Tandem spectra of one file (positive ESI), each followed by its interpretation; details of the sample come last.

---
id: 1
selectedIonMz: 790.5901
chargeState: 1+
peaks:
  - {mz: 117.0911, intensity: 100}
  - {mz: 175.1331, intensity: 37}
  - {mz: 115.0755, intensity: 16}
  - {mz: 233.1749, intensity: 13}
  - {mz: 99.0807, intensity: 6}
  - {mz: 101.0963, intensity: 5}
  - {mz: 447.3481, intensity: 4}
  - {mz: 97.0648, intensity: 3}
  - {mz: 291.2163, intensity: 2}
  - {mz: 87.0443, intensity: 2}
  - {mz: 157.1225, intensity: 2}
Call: [M+NH4]+ of C39H80O14, probably CC(O)COC(C)COC(C)COC(C)COC(C)COC(C)COC(C)COC(C)COC(C)COC(C)COC(C)COC(C)COC(C)CO. Class: Organooxygen compounds. Estimated probability 0.76. Eluted at 5.0 min.
Peak assignments: 99.0807 C6H11O+; 101.0963 C6H13O+; 115.0755 C6H11O2+; 117.0911 C6H13O2+; 175.1331 C9H19O3+; 233.1749 C12H25O4+
Chance of each structure for C39H80O14 [M+NH4]+: CC(O)COC(C)COC(C)COC(C)COC(C)COC(C)COC(C)COC(C)COC(C)COC(C)COC(C)COC(C)COC(C)CO, p=0.76; none of these, p=0.24

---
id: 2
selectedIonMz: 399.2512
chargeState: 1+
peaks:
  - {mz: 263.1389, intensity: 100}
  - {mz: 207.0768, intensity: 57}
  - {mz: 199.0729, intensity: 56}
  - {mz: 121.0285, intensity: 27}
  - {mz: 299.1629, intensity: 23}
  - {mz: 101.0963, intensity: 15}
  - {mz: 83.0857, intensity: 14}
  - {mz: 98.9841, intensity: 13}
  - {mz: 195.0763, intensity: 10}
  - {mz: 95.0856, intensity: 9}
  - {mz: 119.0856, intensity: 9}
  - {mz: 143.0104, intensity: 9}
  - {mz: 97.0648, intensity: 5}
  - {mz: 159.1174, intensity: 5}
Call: Ion formula probably C18H40O7P+. Eluted at 5.3 min.

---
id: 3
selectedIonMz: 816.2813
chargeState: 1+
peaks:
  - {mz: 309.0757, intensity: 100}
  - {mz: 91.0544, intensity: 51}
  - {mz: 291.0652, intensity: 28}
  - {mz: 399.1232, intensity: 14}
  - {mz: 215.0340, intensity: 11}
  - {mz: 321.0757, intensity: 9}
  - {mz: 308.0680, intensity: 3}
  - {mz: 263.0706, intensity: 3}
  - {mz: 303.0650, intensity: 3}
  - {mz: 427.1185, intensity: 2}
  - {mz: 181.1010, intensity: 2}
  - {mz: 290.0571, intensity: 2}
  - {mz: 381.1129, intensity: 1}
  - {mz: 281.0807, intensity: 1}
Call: Ion formula probably C50H42NO10+. Estimated probability 0.67. Eluted at 5.3 min.
Peak assignments: 91.0544 C7H7+; 215.0340 C12H7O4+; 291.0652 C18H11O4+; 309.0757 C18H13O5+; 321.0757 C19H13O5+; 399.1232 C25H19O5+
Chance of each structure for C50H38O10 [M+NH4]+: O=C(Cc1ccccc1)Oc1c(OC(=O)Cc2ccccc2)c(-c2ccc(O)cc2)c(OC(=O)Cc2ccccc2)c(OC(=O)Cc2ccccc2)c1-c1ccc(O)cc1, p=0.45; none of these, p=0.55

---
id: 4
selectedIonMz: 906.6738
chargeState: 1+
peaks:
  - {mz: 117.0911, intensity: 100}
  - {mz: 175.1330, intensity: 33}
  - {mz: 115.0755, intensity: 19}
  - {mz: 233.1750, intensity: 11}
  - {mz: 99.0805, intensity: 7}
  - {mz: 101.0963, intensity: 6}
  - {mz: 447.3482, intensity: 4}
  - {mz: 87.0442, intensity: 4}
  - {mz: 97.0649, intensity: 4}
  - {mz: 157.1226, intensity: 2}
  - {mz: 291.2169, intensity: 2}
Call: [M+NH4]+ of C45H92O16, probably CC(O)COC(C)COC(C)COC(C)COC(C)COC(C)COC(C)COC(C)COC(C)COC(C)COC(C)COC(C)COC(C)COC(C)COC(C)CO. Estimated probability 0.77. Eluted at 5.3 min.
Peak assignments: 99.0805 C6H11O+; 101.0963 C6H13O+; 115.0755 C6H11O2+; 117.0911 C6H13O2+; 175.1330 C9H19O3+; 233.1750 C12H25O4+; 447.3482 C28H47O4+
Chance of each structure for C45H92O16 [M+NH4]+: CC(O)COC(C)COC(C)COC(C)COC(C)COC(C)COC(C)COC(C)COC(C)COC(C)COC(C)COC(C)COC(C)COC(C)COC(C)CO, p=0.77; none of these, p=0.23

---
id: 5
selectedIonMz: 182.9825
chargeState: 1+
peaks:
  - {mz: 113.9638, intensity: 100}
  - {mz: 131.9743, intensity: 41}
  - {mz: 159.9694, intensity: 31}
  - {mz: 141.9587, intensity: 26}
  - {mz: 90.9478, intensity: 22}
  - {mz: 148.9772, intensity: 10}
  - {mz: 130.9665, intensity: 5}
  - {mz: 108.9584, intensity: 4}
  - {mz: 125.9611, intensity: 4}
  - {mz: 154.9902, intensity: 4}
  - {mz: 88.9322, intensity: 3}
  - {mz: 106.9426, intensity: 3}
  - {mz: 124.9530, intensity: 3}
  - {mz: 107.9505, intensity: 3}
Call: Likely inorganic or metal-containing ion. Estimated probability 0.80. Eluted at 4.9 min.

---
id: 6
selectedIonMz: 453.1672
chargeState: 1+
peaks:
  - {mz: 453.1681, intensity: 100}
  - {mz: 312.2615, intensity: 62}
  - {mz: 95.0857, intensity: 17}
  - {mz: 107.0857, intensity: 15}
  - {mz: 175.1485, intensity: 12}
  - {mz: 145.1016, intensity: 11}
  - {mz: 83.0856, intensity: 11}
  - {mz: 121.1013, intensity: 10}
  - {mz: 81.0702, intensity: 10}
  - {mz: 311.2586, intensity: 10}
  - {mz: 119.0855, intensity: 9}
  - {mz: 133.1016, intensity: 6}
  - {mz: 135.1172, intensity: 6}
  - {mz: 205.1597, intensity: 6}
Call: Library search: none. Formula: undetermined. Fragments with one fitting formula: 145.1016 C11H13+, 135.1172 C10H15+, 133.1016 C10H13+, 121.1013 C9H13+, 119.0855 C9H11+, 107.0857 C8H11+, 95.0857 C7H11+, 83.0856 C6H11+, 81.0702 C6H9+. Eluted at 4.8 min.

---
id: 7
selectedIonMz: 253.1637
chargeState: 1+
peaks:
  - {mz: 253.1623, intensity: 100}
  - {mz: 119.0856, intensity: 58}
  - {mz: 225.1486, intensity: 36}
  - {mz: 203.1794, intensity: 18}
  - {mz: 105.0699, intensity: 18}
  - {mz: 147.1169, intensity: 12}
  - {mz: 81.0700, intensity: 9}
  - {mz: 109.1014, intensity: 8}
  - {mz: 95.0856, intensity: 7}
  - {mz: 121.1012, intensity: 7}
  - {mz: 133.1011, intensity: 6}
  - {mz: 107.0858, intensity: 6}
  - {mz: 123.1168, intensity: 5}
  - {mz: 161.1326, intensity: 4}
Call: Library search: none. Formula: undetermined. Fragments with one fitting formula: 161.1326 C12H17+, 147.1169 C11H15+, 133.1011 C10H13+, 123.1168 C9H15+, 121.1012 C9H13+, 119.0856 C9H11+, 109.1014 C8H13+, 107.0858 C8H11+, 105.0699 C8H9+, 95.0856 C7H11+, 81.0700 C6H9+. Eluted at 4.7 min.

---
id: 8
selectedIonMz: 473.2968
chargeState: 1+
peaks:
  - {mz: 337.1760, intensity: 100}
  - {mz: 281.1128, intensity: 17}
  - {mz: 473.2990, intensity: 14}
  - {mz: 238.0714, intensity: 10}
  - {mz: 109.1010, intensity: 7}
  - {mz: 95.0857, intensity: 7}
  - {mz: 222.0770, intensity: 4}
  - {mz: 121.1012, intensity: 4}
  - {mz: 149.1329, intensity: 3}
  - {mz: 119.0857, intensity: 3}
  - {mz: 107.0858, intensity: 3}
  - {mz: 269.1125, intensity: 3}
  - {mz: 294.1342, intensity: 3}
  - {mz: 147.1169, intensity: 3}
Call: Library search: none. Formula: undetermined. Fragments with one fitting formula: 109.1010 C8H13+, 95.0857 C7H11+. Eluted at 5.0 min.

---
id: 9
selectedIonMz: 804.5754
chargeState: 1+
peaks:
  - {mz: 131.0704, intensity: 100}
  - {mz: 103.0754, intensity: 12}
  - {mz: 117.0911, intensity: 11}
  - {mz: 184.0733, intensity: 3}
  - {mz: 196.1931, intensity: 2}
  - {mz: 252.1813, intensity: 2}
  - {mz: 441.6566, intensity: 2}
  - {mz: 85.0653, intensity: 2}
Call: Ion formula probably C39H82NO15+. Estimated probability 0.66. Eluted at 5.1 min.
Peak assignments: 103.0754 C5H11O2+; 117.0911 C6H13O2+; 131.0704 C6H11O3+
Chance of each structure for C39H78O15 [M+NH4]+: CC(O)COC(C)COC(C)COC(C)COC(C)COC(C)COC(C)COC(C)COC(C)COC(C)COC(C)COC(C)COCCC(=O)O, p=0.08; CC(O)COC(C)COC(C)COC(C)COC(C)COC(C)COC(C)COC(C)COC(C)COC(C)COC(C)COC(C)COC(C)C(=O)O (in silico), p=0.06; none of these, p=0.86

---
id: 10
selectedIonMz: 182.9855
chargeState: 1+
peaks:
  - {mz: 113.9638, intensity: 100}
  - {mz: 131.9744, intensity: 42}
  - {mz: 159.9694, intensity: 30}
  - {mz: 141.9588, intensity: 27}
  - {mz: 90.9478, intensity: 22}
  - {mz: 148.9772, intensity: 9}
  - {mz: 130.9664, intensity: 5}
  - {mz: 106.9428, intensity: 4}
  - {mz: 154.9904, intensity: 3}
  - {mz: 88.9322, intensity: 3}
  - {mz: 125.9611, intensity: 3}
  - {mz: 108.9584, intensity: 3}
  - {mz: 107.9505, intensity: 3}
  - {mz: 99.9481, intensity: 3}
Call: Likely inorganic or metal-containing ion. Estimated probability 0.80. Eluted at 4.9 min.

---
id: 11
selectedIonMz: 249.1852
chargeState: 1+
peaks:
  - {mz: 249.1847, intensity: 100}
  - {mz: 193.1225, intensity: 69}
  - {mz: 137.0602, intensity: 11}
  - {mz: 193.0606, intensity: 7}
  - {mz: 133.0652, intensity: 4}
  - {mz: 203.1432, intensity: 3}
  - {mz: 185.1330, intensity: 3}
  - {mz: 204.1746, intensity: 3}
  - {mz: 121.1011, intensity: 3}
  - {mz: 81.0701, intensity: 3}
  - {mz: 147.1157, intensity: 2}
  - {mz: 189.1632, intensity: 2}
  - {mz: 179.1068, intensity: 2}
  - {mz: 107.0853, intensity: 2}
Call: Tentatively 3',5'-Bis(tert-butyl)-4'-hydroxyacetophenone, CC(=O)c1cc(C(C)(C)C)c(O)c(C(C)(C)C)c1 (C16H24O2, [M+H]+). Estimated probability 0.56. Eluted at 5.2 min.
Peak assignments: 121.1011 C9H13+; 133.0652 C9H9O+; 137.0602 C8H9O2+; 185.1330 C14H17+; 193.1225 C12H17O2+; 203.1432 C14H19O+; 249.1847 C16H25O2+ (precursor)
Chance of each structure for C16H24O2 [M+H]+: 3',5'-Bis(tert-butyl)-4'-hydroxyacetophenone, CC(=O)c1cc(C(C)(C)C)c(O)c(C(C)(C)C)c1, p=0.56; 2,5-bis(3-methylbutyl)cyclohexa-2,5-diene-1,4-dione, CC(C)CCC1=CC(=O)C(CCC(C)C)=CC1=O, p=0.05; 1-(3,5-dibutyl-4-hydroxyphenyl)ethanone, CCCCc1cc(C(C)=O)cc(CCCC)c1O, p=0.03; none of these, p=0.36

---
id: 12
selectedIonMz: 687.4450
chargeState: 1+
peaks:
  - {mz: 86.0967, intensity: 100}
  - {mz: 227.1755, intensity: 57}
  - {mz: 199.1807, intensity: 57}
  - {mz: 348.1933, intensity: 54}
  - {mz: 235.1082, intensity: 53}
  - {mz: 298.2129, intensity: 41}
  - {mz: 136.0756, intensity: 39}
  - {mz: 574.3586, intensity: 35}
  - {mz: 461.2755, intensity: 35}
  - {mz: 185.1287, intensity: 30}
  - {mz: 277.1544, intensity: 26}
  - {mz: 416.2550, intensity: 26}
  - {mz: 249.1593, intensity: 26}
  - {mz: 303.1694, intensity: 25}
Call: Ion C36H59N6O7+, likely [M+H]+ of C36H58N6O7; structure open. Class: Carboxylic acids and derivatives. Estimated probability 0.76. Eluted at 4.8 min.
Peak assignments: 86.0967 C5H12N+; 136.0756 C8H10NO+; 185.1287 C9H17N2O2+; 199.1807 C11H23N2O+; 227.1755 C12H23N2O2+; 235.1082 C12H15N2O3+; 249.1593 C14H21N2O2+; 277.1544 C15H21N2O3+; 298.2129 C15H28N3O3+; 303.1694 C17H23N2O3+; 416.2550 C23H34N3O4+; 461.2755 C24H37N4O5+; 574.3586 C30H48N5O6+
Chance of each structure for C36H58N6O7 [M+H]+: CCC(C)C1NC(=O)C(C)NC(=O)C(Cc2ccc(O)cc2)NC(=O)C(C(C)CC)NC(=O)C(C(C)CC)NC(=O)C(C(C)CC)NC1=O (in silico), p=0.05; Nocardiamide A, CCC(C)C1NC(=O)C(CC(C)C)NC(=O)C(C(C)C)NC(=O)C(C(C)C)NC(=O)C(C(C)C)NC(=O)C(Cc2ccc(O)cc2)NC1=O, p=0.05; CCC(C)C1NC(=O)C(C)NC(=O)C(C(C)CC)NC(=O)C(Cc2ccc(O)cc2)NC(=O)C(C(C)CC)NC(=O)C(C(C)CC)NC1=O (in silico), p=0.04; none of these, p=0.86

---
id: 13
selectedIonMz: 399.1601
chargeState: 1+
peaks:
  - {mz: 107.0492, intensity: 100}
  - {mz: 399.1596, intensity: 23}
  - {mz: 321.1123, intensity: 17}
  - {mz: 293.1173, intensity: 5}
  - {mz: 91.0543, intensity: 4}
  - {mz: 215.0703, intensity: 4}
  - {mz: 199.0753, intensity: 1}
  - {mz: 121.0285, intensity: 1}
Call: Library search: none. Candidate ion formulas, none certain: C26H23O4+ 0.46. Losses from the precursor: C6H6 to 321.1123. Eluted at 5.0 min.

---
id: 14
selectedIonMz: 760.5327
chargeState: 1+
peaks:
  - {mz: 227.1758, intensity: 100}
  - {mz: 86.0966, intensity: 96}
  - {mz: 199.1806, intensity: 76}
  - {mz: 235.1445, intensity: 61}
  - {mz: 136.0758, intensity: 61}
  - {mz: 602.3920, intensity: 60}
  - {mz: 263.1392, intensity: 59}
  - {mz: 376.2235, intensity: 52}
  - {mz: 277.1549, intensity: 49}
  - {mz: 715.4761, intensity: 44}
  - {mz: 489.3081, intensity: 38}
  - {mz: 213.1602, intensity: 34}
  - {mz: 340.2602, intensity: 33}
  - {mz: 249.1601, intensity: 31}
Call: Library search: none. Formula: undetermined. Losses from the precursor: C2H7N to 715.4761. Fragments with one fitting formula: 86.0966 C5H12N+. Eluted at 5.0 min.

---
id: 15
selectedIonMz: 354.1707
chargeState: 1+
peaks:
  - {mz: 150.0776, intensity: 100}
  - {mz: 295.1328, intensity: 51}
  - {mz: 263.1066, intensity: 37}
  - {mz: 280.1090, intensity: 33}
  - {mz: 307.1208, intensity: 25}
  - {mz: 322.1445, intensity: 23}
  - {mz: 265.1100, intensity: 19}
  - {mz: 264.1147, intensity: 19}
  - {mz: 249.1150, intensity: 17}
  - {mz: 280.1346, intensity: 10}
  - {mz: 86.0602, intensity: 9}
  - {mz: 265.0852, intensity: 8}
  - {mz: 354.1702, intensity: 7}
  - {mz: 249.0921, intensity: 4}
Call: Composition C21H24NO4+; not identified further. Estimated probability 0.97. Eluted at 4.8 min.
Peak assignments: 86.0602 C4H8NO+; 249.1150 C17H15NO+•; 263.1066 C18H15O2+; 264.1147 C18H16O2+•; 265.0852 C17H13O3+; 265.1100 C17H15NO2+•; 280.1090 C18H16O3+•; 280.1346 C18H18NO2+; 295.1328 C19H19O3+; 307.1208 C19H17NO3+•; 322.1445 C20H20NO3+; 354.1702 C21H24NO4+ (precursor)

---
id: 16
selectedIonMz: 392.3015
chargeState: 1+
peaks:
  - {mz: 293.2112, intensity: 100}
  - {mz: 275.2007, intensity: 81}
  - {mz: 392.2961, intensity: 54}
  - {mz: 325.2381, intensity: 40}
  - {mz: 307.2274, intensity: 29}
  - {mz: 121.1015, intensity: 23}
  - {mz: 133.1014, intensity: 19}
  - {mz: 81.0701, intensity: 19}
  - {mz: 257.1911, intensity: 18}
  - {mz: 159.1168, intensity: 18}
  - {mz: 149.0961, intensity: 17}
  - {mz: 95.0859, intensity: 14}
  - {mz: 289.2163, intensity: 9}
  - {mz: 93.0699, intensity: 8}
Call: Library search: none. Candidate ion formulas, none certain: C20H42NO6+ 0.50. Assuming C20H42NO6+: fragment formulas: 325.2381 C19H33O4+, 307.2274 C19H31O3+, 293.2112 C18H29O3+, 289.2163 C19H29O2+, 275.2007 C18H27O2+, 159.1168 C12H15+, 149.0961 C10H13O+, 133.1014 C10H13+, 121.1015 C9H13+, 95.0859 C7H11+, 93.0699 C7H9+, 81.0701 C6H9+. Eluted at 4.9 min.

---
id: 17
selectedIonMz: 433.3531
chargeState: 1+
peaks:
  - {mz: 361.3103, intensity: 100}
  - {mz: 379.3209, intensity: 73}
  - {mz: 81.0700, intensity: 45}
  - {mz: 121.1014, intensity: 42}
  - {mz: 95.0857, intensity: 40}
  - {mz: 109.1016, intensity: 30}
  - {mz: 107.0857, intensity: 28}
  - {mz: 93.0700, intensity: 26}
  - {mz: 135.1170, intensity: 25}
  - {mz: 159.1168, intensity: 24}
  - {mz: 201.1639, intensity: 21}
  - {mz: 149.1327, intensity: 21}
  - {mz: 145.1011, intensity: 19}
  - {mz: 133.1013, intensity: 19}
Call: Ion C24H49O6+, likely [M+H]+ of C24H48O6; structure open. Estimated probability 0.73. Eluted at 4.7 min.
Peak assignments: 81.0700 C6H9+; 93.0700 C7H9+; 95.0857 C7H11+; 107.0857 C8H11+; 109.1016 C8H13+; 121.1014 C9H13+; 133.1013 C10H13+; 135.1170 C10H15+; 145.1011 C11H13+; 149.1327 C11H17+; 159.1168 C12H15+; 201.1639 C15H21+; 361.3103 C24H41O2+; 379.3209 C24H43O3+
Chance of each structure for C24H48O6 [M+H]+: CCCCCCCC(O)C(O)CCC(O)C(O)CCCCCCCCCCC(=O)O (in silico), p=0.06; Tetrasclerol F, CCCCCCCCCC(O)C(O)CCC(O)C(O)CCCCCCCCC(=O)O, p=0.04; none of these, p=0.90

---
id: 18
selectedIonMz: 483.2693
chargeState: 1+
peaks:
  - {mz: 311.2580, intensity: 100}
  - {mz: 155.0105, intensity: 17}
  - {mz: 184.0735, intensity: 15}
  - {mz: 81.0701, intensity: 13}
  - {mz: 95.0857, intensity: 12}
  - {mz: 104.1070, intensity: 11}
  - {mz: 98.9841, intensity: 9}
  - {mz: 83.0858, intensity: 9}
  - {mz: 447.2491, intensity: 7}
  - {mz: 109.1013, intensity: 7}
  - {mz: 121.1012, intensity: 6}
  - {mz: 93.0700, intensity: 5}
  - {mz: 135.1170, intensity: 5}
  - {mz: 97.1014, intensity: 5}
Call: Ion C22H44O9P+, likely [M+H]+ of C22H43O9P; structure open. Class: Glycerophospholipids. Estimated probability 0.96. Eluted at 4.9 min.
Peak assignments: 81.0701 C6H9+; 83.0858 C6H11+; 93.0700 C7H9+; 95.0857 C7H11+; 97.1014 C7H13+; 98.9841 H4O4P+; 109.1013 C8H13+; 121.1012 C9H13+; 135.1170 C10H15+; 155.0105 C3H8O5P+; 184.0735 C9H12O4+•; 311.2580 C19H35O3+; 447.2491 C22H40O7P+

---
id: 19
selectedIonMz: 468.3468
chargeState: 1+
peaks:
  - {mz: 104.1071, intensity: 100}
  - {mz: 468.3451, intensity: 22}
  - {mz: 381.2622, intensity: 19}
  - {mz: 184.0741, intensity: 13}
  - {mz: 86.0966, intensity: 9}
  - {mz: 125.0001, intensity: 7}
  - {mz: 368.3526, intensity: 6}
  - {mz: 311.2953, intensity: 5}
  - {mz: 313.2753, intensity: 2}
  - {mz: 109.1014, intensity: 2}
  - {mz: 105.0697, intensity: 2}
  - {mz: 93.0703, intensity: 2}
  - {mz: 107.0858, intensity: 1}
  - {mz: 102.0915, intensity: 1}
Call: A weak lead: LPC O-15:0, C23H50NO6P, [M+H]+. This spectrum alone may not be enough to confirm it. Estimated probability 0.52. Eluted at 5.0 min.
Peak assignments: 86.0966 C5H12N+; 104.1071 C5H14NO+; 125.0001 C2H6O4P+; 184.0741 C5H15NO4P+; 311.2953 C20H39O2+; 368.3526 C23H46NO2+; 468.3451 C23H51NO6P+ (precursor)

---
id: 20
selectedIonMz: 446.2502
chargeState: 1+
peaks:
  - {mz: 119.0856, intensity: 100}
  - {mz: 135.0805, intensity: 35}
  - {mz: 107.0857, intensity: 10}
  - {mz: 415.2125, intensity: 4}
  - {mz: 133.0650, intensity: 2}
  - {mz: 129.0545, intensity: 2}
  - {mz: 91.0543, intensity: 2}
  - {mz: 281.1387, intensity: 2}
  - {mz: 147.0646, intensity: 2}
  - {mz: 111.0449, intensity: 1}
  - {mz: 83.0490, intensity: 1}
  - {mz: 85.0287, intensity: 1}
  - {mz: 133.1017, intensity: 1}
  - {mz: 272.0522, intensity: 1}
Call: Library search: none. Candidate ion formulas, none certain: C20H36N3O8+ 0.26. Fragments with one fitting formula: 119.0856 C9H11+, 107.0857 C8H11+. Eluted at 4.9 min.

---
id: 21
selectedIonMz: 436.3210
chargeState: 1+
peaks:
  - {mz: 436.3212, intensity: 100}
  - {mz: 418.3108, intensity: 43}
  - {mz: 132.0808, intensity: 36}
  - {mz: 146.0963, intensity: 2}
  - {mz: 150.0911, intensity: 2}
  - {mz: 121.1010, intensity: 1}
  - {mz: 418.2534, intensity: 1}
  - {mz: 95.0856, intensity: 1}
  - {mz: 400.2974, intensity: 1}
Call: Ion C29H42NO2+, likely [M+H]+ of C29H41NO2; structure open. Estimated probability 0.86. Eluted at 4.7 min.
Peak assignments: 132.0808 C9H10N+; 146.0963 C10H12N+; 418.3108 C29H40NO+; 436.3212 C29H42NO2+ (precursor)
Chance of each structure for C29H41NO2 [M+H]+: CC(=O)C1C(c2ccc(N(C)C)cc2)CC2C3CC=C4CC(O)CCC4(C)C3CCC21C, p=0.12; CN(C)c1ccc(C2CC3(C)C(CCC3(O)C=CCO)C3CCC4=CCCCC4C23)cc1, p=0.05; none of these, p=0.83

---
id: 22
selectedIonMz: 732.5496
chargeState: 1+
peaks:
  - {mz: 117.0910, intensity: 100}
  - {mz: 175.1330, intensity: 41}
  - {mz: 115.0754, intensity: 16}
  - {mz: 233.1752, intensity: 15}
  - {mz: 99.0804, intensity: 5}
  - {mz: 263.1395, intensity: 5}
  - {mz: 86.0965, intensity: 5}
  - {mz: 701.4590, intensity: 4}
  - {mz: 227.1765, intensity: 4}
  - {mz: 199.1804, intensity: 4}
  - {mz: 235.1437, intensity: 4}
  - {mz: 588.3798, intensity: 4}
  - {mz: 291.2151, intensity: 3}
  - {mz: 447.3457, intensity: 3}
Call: [M+NH4]+ of C36H74O13, probably PPG (12), CC(O)COC(C)COC(C)COC(C)COC(C)COC(C)COC(C)COC(C)COC(C)COC(C)COC(C)COC(C)CO. Class: Organooxygen compounds. Estimated probability 0.87. Eluted at 4.9 min.
Peak assignments: 99.0804 C6H11O+; 115.0754 C6H11O2+; 117.0910 C6H13O2+; 175.1330 C9H19O3+; 233.1752 C12H25O4+
Chance of each structure for C36H74O13 [M+NH4]+: PPG (12), CC(O)COC(C)COC(C)COC(C)COC(C)COC(C)COC(C)COC(C)COC(C)COC(C)COC(C)COC(C)CO, p=0.87; none of these, p=0.13

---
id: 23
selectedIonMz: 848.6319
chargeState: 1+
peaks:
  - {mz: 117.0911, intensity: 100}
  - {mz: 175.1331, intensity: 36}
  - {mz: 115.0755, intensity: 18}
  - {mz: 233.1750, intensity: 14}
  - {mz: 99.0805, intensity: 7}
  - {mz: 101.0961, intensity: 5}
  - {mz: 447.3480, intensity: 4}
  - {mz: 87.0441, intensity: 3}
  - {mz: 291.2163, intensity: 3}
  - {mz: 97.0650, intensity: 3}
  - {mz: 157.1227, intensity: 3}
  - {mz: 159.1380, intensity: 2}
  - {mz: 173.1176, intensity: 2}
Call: [M+NH4]+ of C42H86O15, probably CC(O)COC(C)COC(C)COC(C)COC(C)COC(C)COC(C)COC(C)COC(C)COC(C)COC(C)COC(C)COC(C)COC(C)CO. Class: Organooxygen compounds. Estimated probability 0.78. Eluted at 5.2 min.
Peak assignments: 99.0805 C6H11O+; 101.0961 C6H13O+; 115.0755 C6H11O2+; 117.0911 C6H13O2+; 175.1331 C9H19O3+; 233.1750 C12H25O4+
Chance of each structure for C42H86O15 [M+NH4]+: CC(O)COC(C)COC(C)COC(C)COC(C)COC(C)COC(C)COC(C)COC(C)COC(C)COC(C)COC(C)COC(C)COC(C)CO, p=0.78; none of these, p=0.22

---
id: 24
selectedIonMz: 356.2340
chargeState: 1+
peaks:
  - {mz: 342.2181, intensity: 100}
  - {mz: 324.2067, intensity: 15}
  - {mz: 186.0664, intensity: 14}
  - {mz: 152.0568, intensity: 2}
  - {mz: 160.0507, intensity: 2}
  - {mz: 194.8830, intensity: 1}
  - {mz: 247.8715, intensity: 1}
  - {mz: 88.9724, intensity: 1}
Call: Ion C21H30N3O2+, likely [M+H]+ of C21H29N3O2; structure open. Estimated probability 0.89. Eluted at 4.9 min.
Peak assignments: 186.0664 C10H8N3O+; 324.2067 C20H26N3O+; 342.2181 C20H28N3O2+

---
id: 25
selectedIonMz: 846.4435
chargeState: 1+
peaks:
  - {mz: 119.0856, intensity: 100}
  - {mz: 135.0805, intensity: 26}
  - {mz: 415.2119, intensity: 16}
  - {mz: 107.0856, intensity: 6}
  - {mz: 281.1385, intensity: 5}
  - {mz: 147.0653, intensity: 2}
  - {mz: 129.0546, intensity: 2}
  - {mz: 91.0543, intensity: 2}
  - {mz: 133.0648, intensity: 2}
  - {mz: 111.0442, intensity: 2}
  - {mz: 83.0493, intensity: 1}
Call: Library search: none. Formula: undetermined. Fragments with one fitting formula: 119.0856 C9H11+, 107.0856 C8H11+. Eluted at 4.8 min.

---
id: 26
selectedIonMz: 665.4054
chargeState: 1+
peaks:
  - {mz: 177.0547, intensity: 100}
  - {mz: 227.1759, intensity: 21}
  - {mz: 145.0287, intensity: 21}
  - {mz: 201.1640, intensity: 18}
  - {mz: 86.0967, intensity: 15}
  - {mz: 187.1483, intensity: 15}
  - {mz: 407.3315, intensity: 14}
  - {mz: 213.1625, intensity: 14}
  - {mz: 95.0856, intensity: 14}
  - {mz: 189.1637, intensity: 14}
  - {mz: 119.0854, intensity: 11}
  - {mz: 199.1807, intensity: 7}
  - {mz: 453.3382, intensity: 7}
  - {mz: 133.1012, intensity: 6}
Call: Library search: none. Formula: undetermined. Fragments with one fitting formula: 133.1012 C10H13+, 119.0854 C9H11+, 95.0856 C7H11+, 86.0967 C5H12N+. Eluted at 5.2 min.

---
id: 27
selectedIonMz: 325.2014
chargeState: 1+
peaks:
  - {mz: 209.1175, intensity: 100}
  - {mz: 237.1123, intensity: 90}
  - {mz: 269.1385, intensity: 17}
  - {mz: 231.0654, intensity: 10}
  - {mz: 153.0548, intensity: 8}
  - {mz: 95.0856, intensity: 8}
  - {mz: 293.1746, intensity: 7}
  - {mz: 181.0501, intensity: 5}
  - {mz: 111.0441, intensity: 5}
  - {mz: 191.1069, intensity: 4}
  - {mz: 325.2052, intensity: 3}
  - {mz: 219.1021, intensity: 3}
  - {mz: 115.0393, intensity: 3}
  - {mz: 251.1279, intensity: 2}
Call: Ion C18H29O5+, likely [M+H]+ of C18H28O5; structure open. Estimated probability 0.84. Eluted at 5.1 min.
Peak assignments: 95.0856 C7H11+; 111.0441 C6H7O2+; 153.0548 C8H9O3+; 181.0501 C9H9O4+; 191.1069 C12H15O2+; 209.1175 C12H17O3+; 237.1123 C13H17O4+; 269.1385 C14H21O5+; 293.1746 C17H25O4+

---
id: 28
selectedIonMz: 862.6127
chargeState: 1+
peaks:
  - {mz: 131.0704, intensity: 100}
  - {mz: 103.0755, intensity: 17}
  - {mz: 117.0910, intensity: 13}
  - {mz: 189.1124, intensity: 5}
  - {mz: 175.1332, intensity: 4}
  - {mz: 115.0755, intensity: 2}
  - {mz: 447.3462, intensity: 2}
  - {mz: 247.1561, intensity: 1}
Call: Ion formula probably C42H88NO16+. Estimated probability 0.57. Eluted at 5.2 min.
Peak assignments: 103.0755 C5H11O2+; 117.0910 C6H13O2+; 131.0704 C6H11O3+; 189.1124 C9H17O4+
Chance of each structure for C42H84O16 [M+NH4]+: CC(O)COC(C)COC(C)COC(C)COC(C)COC(C)COC(C)COC(C)COC(C)COC(C)COC(C)COC(C)COC(C)COC(C)C(=O)O (in silico), p=0.08; CC(O)COC(C)COC(C)COC(C)COC(C)COC(C)COC(C)COC(C)COC(C)COC(C)COC(C)COC(C)COC(C)COCCC(=O)O, p=0.05; none of these, p=0.87

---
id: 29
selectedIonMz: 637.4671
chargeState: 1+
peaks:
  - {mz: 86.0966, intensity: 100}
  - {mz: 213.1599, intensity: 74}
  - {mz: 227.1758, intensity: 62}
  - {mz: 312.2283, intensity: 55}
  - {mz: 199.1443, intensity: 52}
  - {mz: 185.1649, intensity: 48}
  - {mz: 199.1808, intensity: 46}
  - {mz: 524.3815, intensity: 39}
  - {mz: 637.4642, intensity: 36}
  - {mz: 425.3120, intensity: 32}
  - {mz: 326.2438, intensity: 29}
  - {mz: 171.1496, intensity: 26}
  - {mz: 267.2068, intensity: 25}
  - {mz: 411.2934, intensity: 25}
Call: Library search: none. Formula: undetermined. Fragments with one fitting formula: 86.0966 C5H12N+. Eluted at 5.1 min.

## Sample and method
The study covers: Pseudomonas, Bacillus, Melon
Acquired on: Q Exactive
Sample: material: soil; treatment: Pseudomonas 1606 and 3610 together
Dataset: bacterized plants
Tags: Bacterized plants
